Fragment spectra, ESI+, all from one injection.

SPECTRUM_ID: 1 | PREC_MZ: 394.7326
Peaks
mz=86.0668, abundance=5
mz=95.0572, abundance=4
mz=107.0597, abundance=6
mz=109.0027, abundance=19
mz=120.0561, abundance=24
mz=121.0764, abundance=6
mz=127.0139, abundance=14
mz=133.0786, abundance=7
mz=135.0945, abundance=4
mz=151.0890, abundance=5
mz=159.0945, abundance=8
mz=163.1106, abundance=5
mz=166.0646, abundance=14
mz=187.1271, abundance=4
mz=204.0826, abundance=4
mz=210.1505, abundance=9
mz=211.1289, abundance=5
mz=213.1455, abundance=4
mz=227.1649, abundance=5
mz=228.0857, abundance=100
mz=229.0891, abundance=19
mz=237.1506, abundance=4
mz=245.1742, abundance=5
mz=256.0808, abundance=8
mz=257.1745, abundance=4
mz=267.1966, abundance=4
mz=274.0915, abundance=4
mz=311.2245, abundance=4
By mass alone: 121.0764 C7H9N2+, 107.0597 C6H7N2+. Retention 5.8 min.

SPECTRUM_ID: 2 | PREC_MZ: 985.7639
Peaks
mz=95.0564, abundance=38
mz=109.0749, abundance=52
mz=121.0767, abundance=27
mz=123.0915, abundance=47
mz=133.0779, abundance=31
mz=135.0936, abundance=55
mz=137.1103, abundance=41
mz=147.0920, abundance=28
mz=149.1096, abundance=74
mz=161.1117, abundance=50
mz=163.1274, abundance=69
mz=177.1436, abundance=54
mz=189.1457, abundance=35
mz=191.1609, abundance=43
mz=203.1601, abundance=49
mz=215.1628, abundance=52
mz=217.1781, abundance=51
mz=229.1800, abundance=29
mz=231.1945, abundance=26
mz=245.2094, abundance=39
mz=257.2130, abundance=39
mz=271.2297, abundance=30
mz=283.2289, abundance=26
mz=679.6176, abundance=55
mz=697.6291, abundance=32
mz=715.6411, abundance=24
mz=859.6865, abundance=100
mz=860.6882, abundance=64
By mass alone: 147.0920 C9H11N2+, 123.0915 C7H11N2+. Retention 5.9 min.

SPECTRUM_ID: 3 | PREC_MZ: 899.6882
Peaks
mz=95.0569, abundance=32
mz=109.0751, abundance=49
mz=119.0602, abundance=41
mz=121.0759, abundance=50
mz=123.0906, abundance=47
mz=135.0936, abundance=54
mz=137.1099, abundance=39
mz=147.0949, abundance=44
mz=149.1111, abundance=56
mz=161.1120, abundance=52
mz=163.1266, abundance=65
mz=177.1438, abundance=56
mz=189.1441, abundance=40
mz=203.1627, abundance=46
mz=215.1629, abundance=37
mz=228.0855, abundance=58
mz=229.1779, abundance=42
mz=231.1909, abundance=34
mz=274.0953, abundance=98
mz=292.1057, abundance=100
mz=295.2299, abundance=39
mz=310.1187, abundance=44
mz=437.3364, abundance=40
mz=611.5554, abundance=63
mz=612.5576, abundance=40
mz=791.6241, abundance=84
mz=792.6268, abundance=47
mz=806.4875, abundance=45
By mass alone: 121.0759 C7H9N2+, 119.0602 C7H7N2+. Retention 5.8 min.

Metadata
Species: Gymnopilus sapineus
Acquired on: impact HD
Extract: methanol
Setting: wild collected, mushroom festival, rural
Material: mushroom fruiting body tissue
Data set: Mount Pisgah Mushrooms 2019 Samples
Accession: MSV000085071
